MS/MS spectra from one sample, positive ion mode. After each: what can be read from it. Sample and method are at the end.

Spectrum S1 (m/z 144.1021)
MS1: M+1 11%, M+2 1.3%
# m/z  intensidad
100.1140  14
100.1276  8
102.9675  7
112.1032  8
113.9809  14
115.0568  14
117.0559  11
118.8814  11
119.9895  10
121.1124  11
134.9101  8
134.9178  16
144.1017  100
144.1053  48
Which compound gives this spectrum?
Tentative composition C7H14NO2+. This scan alone may not settle the call. Elutes at 7.3 min. Energy setting: 15.

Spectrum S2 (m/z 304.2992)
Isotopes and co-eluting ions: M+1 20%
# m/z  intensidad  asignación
106.0867  6
131.0892  5
137.0468  11
155.0791  6
160.0786  6
163.0676  5
188.8022  5
212.2370  100  C14H30N+ loss of C7H8
213.2342  9
213.2459  20
240.9476  7
262.1805  17
266.9978  6
304.2971  67  C21H38N+ (precursor)
Annotation?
Tentatively Benzododecinium, CCCCCCCCCCCC[N+](C)(C)Cc1ccccc1 or a related isomer (C21H38N, [M]+). Elutes at 5.1 min. Energy setting: 15.
Candidates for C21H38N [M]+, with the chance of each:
0.57 Benzododecinium, CCCCCCCCCCCC[N+](C)(C)Cc1ccccc1
0.43 other

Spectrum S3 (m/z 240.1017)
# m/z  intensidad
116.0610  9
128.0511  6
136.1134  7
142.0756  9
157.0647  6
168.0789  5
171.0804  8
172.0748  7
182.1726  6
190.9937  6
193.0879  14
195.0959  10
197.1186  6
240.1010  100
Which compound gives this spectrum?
Tentative composition C15H14NO2+. This scan alone may not settle the call. The spectrum may be mixed. Elutes at 5.2 min. Energy setting: 15.

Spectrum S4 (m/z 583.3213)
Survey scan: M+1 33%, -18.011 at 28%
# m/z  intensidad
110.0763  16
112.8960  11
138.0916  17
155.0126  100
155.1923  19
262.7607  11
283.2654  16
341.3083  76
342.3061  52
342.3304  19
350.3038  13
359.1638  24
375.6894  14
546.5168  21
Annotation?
Tentative composition C27H52O11P+. This scan alone may not settle the call. Elutes at 5.4 min. Energy setting: 15.

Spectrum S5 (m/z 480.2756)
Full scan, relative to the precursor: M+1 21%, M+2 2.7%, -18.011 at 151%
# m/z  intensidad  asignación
119.0852  45  C9H11+
126.0235  50
155.0882  58  C9H15S+
159.1173  55  C12H15+
171.1129  58
188.1550  38  C14H20+•
209.1354  44  C13H21S+
211.1474  51  C16H19+
214.0432  38
337.2490  100
337.2572  90  C21H37OS+ loss of C5H5NO4
339.2888  38  C21H39O3+ loss of C5H3NO2S
462.2701  57  C26H40NO4S+ loss of H2O
463.2657  80
Annotation?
Tentative composition C26H42NO5S+. Elutes at 5.0 min. Energy setting: 15.

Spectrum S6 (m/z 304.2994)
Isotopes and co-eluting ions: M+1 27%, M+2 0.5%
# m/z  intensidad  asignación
117.1178  5
134.0941  8
146.0988  7
176.1043  6
205.1323  9
211.1238  5
212.2371  100  C14H30N+ loss of C7H8
213.2408  11
214.1230  8
217.1007  5
250.9646  9
262.1792  11
290.1765  5
304.3000  62  C21H38N+ (precursor)
Which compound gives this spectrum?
Tentatively Benzododecinium, CCCCCCCCCCCC[N+](C)(C)Cc1ccccc1 or a related isomer (C21H38N, [M]+). Elutes at 5.7 min. Energy setting: 15.
Candidates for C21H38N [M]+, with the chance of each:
0.57 Benzododecinium, CCCCCCCCCCCC[N+](C)(C)Cc1ccccc1
0.43 other

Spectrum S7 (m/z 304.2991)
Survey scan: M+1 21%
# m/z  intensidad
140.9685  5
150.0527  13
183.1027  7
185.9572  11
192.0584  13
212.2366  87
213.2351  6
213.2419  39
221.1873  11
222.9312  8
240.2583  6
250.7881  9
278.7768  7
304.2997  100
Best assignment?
Tentatively Benzododecinium, CCCCCCCCCCCC[N+](C)(C)Cc1ccccc1 or a related isomer (C21H38N, [M]+). Elutes at 7.3 min. Energy setting: 15.

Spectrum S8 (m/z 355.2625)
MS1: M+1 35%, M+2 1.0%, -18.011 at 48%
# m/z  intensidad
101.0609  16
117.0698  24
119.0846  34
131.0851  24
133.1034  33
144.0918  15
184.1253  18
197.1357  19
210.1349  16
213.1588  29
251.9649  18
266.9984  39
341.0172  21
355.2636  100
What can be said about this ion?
Tentative composition C24H35O2+. Some main peaks are unassigned, so the spectrum may be mixed. Elutes at 5.0 min. Energy setting: 15.

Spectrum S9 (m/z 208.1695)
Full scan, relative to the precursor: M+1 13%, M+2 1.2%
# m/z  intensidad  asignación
123.0644  7
127.9223  9
162.0934  20
163.0984  9
166.1606  7
176.1059  19
178.1221  72  C11H16NO+ loss of C2H6
179.1230  8
192.1383  100  C12H18NO+ loss of CH4
193.1461  74  C12H19NO+•
194.1489  15
194.1530  7  C12H20NO+ loss of CH2
208.1667  59
208.1717  95  C13H22NO+ (precursor)
Which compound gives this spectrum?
Tentative composition C13H22NO+. Elutes at 5.7 min. Energy setting: 15.
Candidates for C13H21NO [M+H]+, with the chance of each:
0.13 CC(C)(C)c1ccc(O)c(C(C)(C)C)n1 (in silico)
0.87 other

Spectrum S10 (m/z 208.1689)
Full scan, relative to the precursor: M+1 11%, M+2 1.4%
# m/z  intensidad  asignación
107.0612  11
124.0541  13
148.0766  12
153.1327  11
162.0914  25
163.1010  11
164.1082  23  C10H14NO+ loss of C3H8
176.1090  39
178.1227  37  C11H16NO+ loss of C2H6
192.1382  86  C12H18NO+ loss of CH4
193.1414  16
193.1469  45  C12H19NO+•
194.1482  15
208.1688  100  C13H22NO+ (precursor)
What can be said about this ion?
Tentative composition C13H22NO+. Elutes at 7.1 min. Energy setting: 15.
Candidates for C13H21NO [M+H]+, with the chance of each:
0.06 CC(C)(C)c1cccc(C(C)(C)CO)n1 (in silico)
0.04 2,6-ditert-butyl-1H-pyridin-4-one, CC(C)(C)c1cc(=O)cc(C(C)(C)C)[nH]1
0.90 other

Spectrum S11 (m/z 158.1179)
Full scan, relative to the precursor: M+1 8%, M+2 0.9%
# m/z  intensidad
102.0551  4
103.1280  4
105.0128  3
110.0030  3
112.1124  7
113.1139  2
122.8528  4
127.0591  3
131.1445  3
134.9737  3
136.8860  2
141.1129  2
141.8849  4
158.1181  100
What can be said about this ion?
Tentative composition C8H16NO2+. This scan alone may not settle the call. Elutes at 6.9 min. Energy setting: 15.

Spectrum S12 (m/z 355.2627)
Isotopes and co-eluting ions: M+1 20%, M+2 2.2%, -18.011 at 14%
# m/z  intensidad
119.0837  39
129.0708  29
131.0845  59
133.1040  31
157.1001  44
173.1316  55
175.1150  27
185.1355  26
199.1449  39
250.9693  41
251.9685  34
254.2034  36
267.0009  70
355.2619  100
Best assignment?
Tentative composition C24H35O2+. Some main peaks are unassigned, so the spectrum may be mixed. Elutes at 5.4 min. Energy setting: 15.

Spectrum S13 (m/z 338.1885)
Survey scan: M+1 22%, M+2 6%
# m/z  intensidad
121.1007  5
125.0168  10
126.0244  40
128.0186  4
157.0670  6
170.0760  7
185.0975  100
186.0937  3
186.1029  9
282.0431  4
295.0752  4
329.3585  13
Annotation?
Tentative formulas, best first: C17H28N3O2S+ (68% of fragment height). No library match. Elutes at 6.5 min. Energy setting: 15.

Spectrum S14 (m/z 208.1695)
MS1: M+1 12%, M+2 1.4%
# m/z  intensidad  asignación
123.0672  5
148.0791  6
151.0982  12
162.0903  5
163.0960  6
176.1080  23
177.1149  7
177.1580  6
178.1223  38  C11H16NO+ loss of C2H6
192.1386  60  C12H18NO+ loss of CH4
193.1476  32  C12H19NO+•
193.1700  6
194.1759  4
208.1688  100  C13H22NO+ (precursor)
Identity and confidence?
Tentative composition C13H22NO+. This scan alone may not settle the call. Elutes at 6.0 min. Energy setting: 15.

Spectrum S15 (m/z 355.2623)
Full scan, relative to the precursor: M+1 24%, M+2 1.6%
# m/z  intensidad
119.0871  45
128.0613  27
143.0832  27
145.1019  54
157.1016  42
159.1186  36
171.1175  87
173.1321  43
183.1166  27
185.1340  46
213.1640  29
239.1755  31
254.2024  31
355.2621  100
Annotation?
Composition C24H35O2+; not identified further. Elutes at 5.7 min. Energy setting: 15.

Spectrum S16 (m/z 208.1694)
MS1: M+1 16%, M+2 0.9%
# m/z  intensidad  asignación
148.0760  13
149.0837  6
155.8555  8
162.0910  16
162.9001  6
163.0837  5
176.1068  32
177.1142  11
178.1216  43  C11H16NO+ loss of C2H6
190.0766  6
192.1376  100  C12H18NO+ loss of CH4
193.1383  10
193.1469  58  C12H19NO+•
208.1703  66  C13H22NO+ (precursor)
Which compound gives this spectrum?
Tentative composition C13H22NO+. Elutes at 5.4 min. Energy setting: 15.
Candidates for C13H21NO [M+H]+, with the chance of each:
0.13 CC(C)(C)c1ccc(O)c(C(C)(C)C)n1 (in silico)
0.87 other

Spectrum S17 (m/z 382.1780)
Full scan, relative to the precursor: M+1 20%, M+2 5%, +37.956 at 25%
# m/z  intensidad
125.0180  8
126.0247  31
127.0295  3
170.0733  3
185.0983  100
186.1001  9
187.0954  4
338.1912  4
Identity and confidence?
Tentative formulas, best first: C18H28N3O4S+ (92% of fragment height). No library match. Elutes at 6.8 min. Energy setting: 15.

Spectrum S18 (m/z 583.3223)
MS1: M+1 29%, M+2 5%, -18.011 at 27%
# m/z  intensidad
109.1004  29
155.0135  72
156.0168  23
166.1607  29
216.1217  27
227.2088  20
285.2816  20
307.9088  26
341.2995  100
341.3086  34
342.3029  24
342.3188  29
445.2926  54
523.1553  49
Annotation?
Tentative composition C27H52O11P+. This scan alone may not settle the call. Elutes at 6.0 min. Energy setting: 15.

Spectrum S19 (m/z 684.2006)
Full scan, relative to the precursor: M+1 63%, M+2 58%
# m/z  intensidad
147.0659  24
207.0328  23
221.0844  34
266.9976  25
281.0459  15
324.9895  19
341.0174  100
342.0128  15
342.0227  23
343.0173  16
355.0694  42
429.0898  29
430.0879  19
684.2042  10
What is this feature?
Likely siloxane background ion. Elutes at 6.4 min. Energy setting: 15.

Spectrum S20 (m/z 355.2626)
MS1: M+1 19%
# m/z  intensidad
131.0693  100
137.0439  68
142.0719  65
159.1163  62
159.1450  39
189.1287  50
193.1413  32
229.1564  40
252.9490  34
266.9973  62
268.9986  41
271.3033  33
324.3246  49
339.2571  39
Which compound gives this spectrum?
Tentative composition C24H35O2+. This scan alone may not settle the call. Some main peaks are unassigned, so the spectrum may be mixed. Elutes at 6.2 min. Energy setting: 15.

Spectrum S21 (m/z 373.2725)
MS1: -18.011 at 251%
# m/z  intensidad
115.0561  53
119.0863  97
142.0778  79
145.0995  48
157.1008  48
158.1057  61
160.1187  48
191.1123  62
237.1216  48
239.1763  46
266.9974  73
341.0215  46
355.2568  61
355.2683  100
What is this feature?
Tentative composition C24H37O3+. Some main peaks are unassigned, so the spectrum may be mixed. Elutes at 6.1 min. Energy setting: 15.

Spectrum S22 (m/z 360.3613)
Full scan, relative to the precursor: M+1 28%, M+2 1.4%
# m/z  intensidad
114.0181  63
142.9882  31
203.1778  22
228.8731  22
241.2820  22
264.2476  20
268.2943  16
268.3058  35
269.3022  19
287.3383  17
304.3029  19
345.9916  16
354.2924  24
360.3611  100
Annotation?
Tentative composition C25H46N+. Some main peaks are unassigned, so the spectrum may be mixed. Elutes at 6.0 min. Energy setting: 15.

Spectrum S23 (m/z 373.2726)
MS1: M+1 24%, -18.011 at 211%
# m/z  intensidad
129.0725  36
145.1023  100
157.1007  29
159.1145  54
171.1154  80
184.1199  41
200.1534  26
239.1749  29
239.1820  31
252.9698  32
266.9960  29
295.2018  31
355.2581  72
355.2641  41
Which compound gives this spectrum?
Composition C24H37O3+; not identified further. Some main peaks are unassigned, so the spectrum may be mixed. Elutes at 5.5 min. Energy setting: 15.

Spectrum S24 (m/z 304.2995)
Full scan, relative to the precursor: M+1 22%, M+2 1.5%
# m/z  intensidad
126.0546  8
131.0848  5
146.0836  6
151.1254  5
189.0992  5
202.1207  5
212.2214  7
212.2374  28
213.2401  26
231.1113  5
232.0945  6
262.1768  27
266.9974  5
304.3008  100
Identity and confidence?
Tentatively Benzododecinium, CCCCCCCCCCCC[N+](C)(C)Cc1ccccc1 or a related isomer (C21H38N, [M]+). Elutes at 5.9 min. Energy setting: 15.

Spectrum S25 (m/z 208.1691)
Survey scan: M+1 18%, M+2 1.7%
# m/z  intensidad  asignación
122.0580  8
135.0680  9
153.1331  8
162.0936  19
163.1018  10
164.1027  9
165.1181  10
176.1045  8
177.1145  23
178.1164  9
178.1232  49  C11H16NO+ loss of C2H6
192.1376  88  C12H18NO+ loss of CH4
193.1456  32  C12H19NO+•
208.1685  100  C13H22NO+ (precursor)
Which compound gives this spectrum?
Tentative composition C13H22NO+. Elutes at 6.3 min. Energy setting: 15.
Candidates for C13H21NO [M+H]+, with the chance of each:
0.13 CC(C)(C)c1ccc(O)c(C(C)(C)C)n1 (in silico)
0.87 other

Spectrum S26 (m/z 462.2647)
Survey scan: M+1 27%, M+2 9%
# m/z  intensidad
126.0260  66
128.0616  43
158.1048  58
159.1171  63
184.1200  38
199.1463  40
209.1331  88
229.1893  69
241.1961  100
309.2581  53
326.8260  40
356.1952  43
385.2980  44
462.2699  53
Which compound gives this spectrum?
Tentative composition C26H40NO4S+. This scan alone may not settle the call. Elutes at 5.2 min. Energy setting: 15.

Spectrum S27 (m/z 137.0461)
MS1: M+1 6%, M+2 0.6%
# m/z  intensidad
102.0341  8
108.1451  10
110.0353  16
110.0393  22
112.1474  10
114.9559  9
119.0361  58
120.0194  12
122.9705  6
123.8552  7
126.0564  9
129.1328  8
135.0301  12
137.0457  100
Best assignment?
Ion C5H5N4O+, likely [M+H]+ of C5H4N4O; structure open. Elutes at 6.7 min. Energy setting: 15.

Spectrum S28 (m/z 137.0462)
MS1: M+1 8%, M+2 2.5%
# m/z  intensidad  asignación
109.0780  8
110.0351  28  C4H4N3O+ loss of HCN
111.0302  6
111.0932  7
119.0371  10
137.0455  100  C5H5N4O+ (precursor)
Which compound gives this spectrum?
Tentatively Allopurinol, Oc1ncnc2n[nH]cc12 or a related isomer (C5H4N4O, [M+H]+). Elutes at 5.4 min. Energy setting: 15.
Candidates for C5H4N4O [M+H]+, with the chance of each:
0.43 Allopurinol, Oc1ncnc2n[nH]cc12
0.57 other

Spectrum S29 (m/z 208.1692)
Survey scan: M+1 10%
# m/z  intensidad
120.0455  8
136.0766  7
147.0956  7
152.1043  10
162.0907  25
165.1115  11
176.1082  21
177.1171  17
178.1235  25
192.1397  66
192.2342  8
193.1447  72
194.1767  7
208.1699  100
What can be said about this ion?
Tentative composition C13H22NO+. This scan alone may not settle the call. Elutes at 6.8 min. Energy setting: 15.

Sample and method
Acquired on: Waters SYNAPT G2-S
